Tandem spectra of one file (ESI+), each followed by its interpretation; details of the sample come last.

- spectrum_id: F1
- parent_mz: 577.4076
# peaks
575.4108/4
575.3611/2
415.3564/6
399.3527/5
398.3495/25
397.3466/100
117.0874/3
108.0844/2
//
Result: Ion formula probably C34H57O7+. A better scan would help confirm this. It comes off at 408 s.

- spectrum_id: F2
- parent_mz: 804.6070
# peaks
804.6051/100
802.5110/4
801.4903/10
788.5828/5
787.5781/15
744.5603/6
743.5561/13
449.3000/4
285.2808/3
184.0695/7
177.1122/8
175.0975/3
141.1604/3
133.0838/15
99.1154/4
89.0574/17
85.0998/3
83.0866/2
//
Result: Losses from the precursor: NH3 to 787.5781. It comes off at 420 s.

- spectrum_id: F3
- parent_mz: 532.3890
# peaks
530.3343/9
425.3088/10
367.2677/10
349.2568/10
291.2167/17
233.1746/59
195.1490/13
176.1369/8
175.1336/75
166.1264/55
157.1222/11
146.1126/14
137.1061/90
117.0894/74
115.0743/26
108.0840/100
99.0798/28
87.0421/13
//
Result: Fragments with one fitting formula: 157.1222 C9H17O2+, 137.1061 C8H13N2+, 99.0798 C6H11O+. It comes off at 411 s.

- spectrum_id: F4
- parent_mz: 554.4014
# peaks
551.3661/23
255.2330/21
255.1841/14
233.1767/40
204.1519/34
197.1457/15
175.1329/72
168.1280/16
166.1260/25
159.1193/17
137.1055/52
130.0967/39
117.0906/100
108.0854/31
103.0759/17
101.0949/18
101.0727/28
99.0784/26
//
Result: Fragments with one fitting formula: 130.0967 C5H12N3O+, 117.0906 C6H13O2+. It comes off at 407 s.

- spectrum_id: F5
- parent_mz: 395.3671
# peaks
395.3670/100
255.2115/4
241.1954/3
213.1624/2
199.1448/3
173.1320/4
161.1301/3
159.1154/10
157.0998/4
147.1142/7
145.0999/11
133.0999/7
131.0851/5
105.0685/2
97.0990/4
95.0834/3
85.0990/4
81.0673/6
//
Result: Ion formula C29H47+; adduct and structure open. A better scan would help confirm this. (p = 0.95). It comes off at 412 s.

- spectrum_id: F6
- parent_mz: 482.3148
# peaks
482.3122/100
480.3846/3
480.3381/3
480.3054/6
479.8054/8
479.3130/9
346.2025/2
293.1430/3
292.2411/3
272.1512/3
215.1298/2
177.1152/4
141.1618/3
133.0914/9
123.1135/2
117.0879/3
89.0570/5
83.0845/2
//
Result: Fragments with one fitting formula: 83.0845 C6H11+. It comes off at 410 s.

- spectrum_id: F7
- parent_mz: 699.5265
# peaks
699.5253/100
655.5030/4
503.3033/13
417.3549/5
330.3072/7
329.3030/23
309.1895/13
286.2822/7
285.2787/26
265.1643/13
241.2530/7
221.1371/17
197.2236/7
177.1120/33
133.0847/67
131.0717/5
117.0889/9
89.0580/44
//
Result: Ion formula probably C36H75O12+. A better scan would help confirm this. (p = 0.81). It comes off at 422 s.
Chance of each structure for C36H74O12 [M+H]+: CCCCCCCCCCCCCCOCCOCCOCCOCCOCCOCCOCCOCCOCCOCCOCCO (0.10) | CCCCCCCCCCCCOCCCCOCCOCCOCCOCCOCCOCCOCCOCCOCCOCCO (0.03) | something else (0.87)

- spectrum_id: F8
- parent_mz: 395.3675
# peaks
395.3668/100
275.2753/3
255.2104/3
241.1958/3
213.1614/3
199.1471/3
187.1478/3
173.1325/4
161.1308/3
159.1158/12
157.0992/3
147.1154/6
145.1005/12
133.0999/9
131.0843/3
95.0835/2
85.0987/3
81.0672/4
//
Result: Fragment formulas: 255.2104 C19H27+, 161.1308 C12H17+, 159.1158 C12H15+, 147.1154 C11H15+, 145.1005 C11H13+, 133.0999 C10H13+. Ion formula probably C29H47+. Likely class: Steroids and steroid derivatives. (p = 0.88). It comes off at 413 s.
Chance of each structure: Ikshusterol, CCC(CCC(C)C1CCC2C3C(O)C=C4CC(O)CCC4(C)C3CCC12C)C(C)C as [M+H-2H2O]+ (0.19) | Stigmast-4-ene-3,6-diol, CCC(CCC(C)C1CCC2C3CC(O)C4=CC(O)CCC4(C)C3CCC12C)C(C)C as [M+H-2H2O]+ (0.04) | CCC(CCC(C)C1CCC2C3C=CC4=CC=CCC4(C)C3CCC12C)C(C)C as [M+H]+ (0.04) | something else (0.73)

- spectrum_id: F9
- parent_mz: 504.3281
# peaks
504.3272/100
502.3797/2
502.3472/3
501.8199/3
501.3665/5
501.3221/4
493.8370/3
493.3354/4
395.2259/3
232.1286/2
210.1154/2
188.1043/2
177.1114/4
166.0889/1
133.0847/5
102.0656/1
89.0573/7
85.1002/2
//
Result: Fragments with one fitting formula: 102.0656 C3H8N3O+, 85.1002 C6H13+. It comes off at 415 s.

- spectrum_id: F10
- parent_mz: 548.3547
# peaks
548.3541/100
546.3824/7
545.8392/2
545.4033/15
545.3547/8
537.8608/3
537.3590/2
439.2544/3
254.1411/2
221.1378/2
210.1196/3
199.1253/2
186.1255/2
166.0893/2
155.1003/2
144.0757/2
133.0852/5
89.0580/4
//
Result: Fragments with one fitting formula: 144.0757 C5H10N3O2+, 133.0852 C6H13O3+. Possible markers: 133.0852 (polyethylene glycol unit). It comes off at 413 s.

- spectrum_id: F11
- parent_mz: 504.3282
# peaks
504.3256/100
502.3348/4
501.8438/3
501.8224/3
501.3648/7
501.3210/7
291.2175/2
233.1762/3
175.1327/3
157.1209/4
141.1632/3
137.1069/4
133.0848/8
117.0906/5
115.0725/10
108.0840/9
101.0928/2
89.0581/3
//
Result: Fragments with one fitting formula: 141.1632 C10H21+, 137.1069 C8H13N2+, 117.0906 C6H13O2+. It comes off at 408 s.

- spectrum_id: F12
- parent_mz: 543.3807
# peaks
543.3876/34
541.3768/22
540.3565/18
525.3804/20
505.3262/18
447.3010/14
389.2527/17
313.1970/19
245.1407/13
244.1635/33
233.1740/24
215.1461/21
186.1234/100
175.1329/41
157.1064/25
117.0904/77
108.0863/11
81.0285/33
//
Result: Fragments with one fitting formula: 117.0904 C6H13O2+. It comes off at 409 s.

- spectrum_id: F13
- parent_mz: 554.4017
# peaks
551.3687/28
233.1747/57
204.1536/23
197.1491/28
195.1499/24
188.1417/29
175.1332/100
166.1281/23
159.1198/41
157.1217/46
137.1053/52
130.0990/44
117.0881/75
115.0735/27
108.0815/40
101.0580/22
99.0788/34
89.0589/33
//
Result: Fragments with one fitting formula: 157.1217 C9H17O2+, 89.0589 C4H9O2+. Possible markers: 89.0589 (polyethylene glycol unit). It comes off at 408 s.

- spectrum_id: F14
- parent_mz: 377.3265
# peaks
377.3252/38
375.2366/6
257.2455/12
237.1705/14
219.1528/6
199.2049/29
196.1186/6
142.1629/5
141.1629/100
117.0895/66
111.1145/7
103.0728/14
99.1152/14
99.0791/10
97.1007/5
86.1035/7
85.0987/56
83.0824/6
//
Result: Likely formula C21H44O5 ([M+H]+, ion C21H45O5+). A better scan would help confirm this. (p = 0.75). It comes off at 408 s.
Chance of each structure for C21H44O5 [M+H]+: 2-[2-[2-(2-tridecoxyethoxy)ethoxy]ethoxy]ethanol, CCCCCCCCCCCCCOCCOCCOCCOCCO (0.10) | something else (0.90)

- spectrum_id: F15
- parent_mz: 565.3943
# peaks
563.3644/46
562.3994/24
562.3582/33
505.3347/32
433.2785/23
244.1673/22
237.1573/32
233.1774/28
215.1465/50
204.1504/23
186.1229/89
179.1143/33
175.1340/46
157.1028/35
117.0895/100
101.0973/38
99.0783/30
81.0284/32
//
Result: Not annotated. It comes off at 408 s.
